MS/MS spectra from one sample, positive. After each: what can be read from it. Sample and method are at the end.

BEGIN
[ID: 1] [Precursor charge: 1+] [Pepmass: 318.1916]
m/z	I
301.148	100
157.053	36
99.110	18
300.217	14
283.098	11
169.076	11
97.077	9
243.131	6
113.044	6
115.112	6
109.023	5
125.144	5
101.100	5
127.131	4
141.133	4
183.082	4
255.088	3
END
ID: Composition C15H28NO6+; not identified further. This scan alone may not settle the call. Some main peaks are unassigned, so the spectrum may be mixed. RT 11.9 min.

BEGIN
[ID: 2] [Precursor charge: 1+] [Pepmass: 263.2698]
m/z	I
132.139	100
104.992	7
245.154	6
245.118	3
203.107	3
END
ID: Best ion formula, uncertain: C14H35N2O2+. RT 11.8 min.
Peak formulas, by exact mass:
  132.139: C7H18NO+ (C7H17NO lost)

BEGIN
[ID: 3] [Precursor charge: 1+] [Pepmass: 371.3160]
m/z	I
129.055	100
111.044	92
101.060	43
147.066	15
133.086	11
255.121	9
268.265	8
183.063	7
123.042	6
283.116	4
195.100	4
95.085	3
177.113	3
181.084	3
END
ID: Tentatively Di(2-ethylhexyl) adipate, CCCCC(CC)COC(=O)CCCCC(=O)OCC(CC)CCCC (C22H42O4, [M+H]+). Likely class: Fatty Acyls. RT 11.9 min.
Candidates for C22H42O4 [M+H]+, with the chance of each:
  Di(2-ethylhexyl) adipate, CCCCC(CC)COC(=O)CCCCC(=O)OCC(CC)CCCC, p=67%
  Dioctyl adipate, CCCCCCCCOC(=O)CCCCC(=O)OCCCCCCCC, p=11%
  none of these, p=22%
Peak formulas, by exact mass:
  147.066: C6H11O4+
  129.055: C6H9O3+
  111.044: C6H7O2+
  101.060: C5H9O2+

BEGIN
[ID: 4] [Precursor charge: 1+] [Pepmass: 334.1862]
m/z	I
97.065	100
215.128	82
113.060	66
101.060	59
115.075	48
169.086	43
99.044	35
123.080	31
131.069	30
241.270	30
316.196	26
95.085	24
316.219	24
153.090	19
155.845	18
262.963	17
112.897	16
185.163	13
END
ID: Best ion formula, uncertain: C15H28NO7+. This spectrum alone may not be enough to confirm it. RT 11.9 min.
Peak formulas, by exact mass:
  215.128: C11H19O4+ (C4H9NO3 lost)
  169.086: C9H13O3+ (C6H15NO4 lost)
  123.080: C8H11O+
  115.075: C6H11O2+
  113.060: C6H9O2+
  101.060: C5H9O2+
  99.044: C5H7O2+
  97.065: C6H9O+

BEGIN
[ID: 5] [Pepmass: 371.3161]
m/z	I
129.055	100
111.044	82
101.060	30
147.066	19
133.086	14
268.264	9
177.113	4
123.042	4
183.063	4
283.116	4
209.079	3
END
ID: Tentatively Di(2-ethylhexyl) adipate, CCCCC(CC)COC(=O)CCCCC(=O)OCC(CC)CCCC (C22H42O4, [M+H]+). Likely class: Fatty Acyls. RT 12.1 min.
Candidates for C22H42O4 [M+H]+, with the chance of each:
  Di(2-ethylhexyl) adipate, CCCCC(CC)COC(=O)CCCCC(=O)OCC(CC)CCCC, p=67%
  Dioctyl adipate, CCCCCCCCOC(=O)CCCCC(=O)OCCCCCCCC, p=11%
  none of these, p=22%
Peak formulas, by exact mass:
  147.066: C6H11O4+
  129.055: C6H9O3+
  111.044: C6H7O2+
  101.060: C5H9O2+

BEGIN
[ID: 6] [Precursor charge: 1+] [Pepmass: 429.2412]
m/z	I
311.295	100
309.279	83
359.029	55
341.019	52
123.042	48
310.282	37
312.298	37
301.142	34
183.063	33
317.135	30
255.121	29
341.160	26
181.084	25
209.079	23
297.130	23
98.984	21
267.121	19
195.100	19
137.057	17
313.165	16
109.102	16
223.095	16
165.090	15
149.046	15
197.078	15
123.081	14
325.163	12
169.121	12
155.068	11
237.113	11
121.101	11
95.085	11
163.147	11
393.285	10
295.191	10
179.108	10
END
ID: By mass alone: 149.046 C6H5N4O+, 123.081 C8H11O+, 109.102 C8H13+, 95.085 C7H11+. RT 11.7 min.

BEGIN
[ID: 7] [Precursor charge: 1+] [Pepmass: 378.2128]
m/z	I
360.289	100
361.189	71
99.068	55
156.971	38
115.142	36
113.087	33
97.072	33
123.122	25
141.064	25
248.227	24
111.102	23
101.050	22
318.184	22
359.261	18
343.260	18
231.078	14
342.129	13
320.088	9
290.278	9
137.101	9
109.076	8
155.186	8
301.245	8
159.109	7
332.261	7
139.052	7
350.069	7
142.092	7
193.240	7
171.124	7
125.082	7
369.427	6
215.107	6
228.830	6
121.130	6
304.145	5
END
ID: By mass alone: 171.124 C7H15N4O+, 125.082 C5H9N4+, 109.076 C6H9N2+. RT 11.8 min.

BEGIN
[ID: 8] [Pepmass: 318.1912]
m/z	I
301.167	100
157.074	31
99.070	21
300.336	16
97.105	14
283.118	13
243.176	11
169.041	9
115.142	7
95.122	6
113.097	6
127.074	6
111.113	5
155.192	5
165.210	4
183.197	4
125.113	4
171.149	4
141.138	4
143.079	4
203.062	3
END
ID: Best ion formula, uncertain: C15H28NO6+. This scan alone may not settle the call. RT 12.1 min.

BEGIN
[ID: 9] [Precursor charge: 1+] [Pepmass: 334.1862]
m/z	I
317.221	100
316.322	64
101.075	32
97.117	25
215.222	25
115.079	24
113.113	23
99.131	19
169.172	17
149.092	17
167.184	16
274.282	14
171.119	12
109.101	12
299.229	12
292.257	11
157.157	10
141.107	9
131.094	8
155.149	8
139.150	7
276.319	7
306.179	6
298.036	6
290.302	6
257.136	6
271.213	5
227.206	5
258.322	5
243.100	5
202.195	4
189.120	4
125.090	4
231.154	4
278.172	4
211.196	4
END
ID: Composition C15H28NO7+; not identified further. This scan alone may not settle the call. RT 12.1 min.

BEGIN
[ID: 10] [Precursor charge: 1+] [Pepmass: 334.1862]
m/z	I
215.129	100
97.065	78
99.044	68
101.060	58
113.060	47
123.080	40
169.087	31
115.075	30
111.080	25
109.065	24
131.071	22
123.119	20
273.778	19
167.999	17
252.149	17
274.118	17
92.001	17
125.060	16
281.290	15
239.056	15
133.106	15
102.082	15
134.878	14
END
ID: Likely formula C15H24O7 ([M+NH4]+, ion C15H28NO7+). This scan alone may not settle the call. RT 12.0 min.
Peak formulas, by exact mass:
  215.129: C11H19O4+ (C4H9NO3 lost)
  169.087: C9H13O3+ (C6H15NO4 lost)
  131.071: C6H11O3+
  125.060: C7H9O2+
  123.080: C8H11O+
  115.075: C6H11O2+
  113.060: C6H9O2+
  111.080: C7H11O+
  109.065: C7H9O+
  101.060: C5H9O2+
  99.044: C5H7O2+
  97.065: C6H9O+

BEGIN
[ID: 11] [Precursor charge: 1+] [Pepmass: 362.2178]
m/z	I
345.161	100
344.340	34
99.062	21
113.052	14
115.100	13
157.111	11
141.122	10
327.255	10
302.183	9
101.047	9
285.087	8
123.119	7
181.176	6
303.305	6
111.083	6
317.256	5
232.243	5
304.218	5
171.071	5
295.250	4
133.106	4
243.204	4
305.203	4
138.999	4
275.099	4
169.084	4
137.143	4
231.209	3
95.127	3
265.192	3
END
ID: Composition C17H32NO7+; not identified further. This scan alone may not settle the call. RT 12.1 min.

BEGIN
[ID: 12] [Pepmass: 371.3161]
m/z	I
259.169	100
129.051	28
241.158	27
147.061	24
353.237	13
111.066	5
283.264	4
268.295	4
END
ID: Composition C22H43O4+; not identified further. This scan alone may not settle the call. Some main peaks are unassigned, so the spectrum may be mixed. RT 12.1 min.

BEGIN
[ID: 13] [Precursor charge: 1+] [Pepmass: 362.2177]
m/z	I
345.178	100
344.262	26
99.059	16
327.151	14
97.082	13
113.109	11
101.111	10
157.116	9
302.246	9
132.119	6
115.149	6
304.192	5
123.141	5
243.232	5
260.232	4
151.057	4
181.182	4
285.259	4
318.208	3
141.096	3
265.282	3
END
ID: Composition C17H32NO7+; not identified further. This scan alone may not settle the call. RT 11.9 min.

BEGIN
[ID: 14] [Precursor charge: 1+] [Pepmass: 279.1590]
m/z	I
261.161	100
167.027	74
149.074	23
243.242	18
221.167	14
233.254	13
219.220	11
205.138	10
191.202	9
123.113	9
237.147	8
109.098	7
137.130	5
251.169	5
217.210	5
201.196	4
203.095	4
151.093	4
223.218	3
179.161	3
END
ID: Composition C16H23O4+; not identified further. This scan alone may not settle the call. Some main peaks are unassigned, so the spectrum may be mixed. RT 12.0 min.

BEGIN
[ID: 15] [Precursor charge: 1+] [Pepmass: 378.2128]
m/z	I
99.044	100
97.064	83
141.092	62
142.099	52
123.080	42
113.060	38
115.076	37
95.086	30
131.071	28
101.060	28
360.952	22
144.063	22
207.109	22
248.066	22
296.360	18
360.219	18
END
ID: Best ion formula, uncertain: C17H32NO8+. This spectrum alone may not be enough to confirm it. RT 11.8 min.
Peak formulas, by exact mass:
  141.092: C8H13O2+
  131.071: C6H11O3+
  123.080: C8H11O+
  115.076: C6H11O2+
  113.060: C6H9O2+
  101.060: C5H9O2+
  99.044: C5H7O2+
  97.064: C6H9O+
  95.086: C7H11+

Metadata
Acquired on: LTQ Velos ETD
Sample: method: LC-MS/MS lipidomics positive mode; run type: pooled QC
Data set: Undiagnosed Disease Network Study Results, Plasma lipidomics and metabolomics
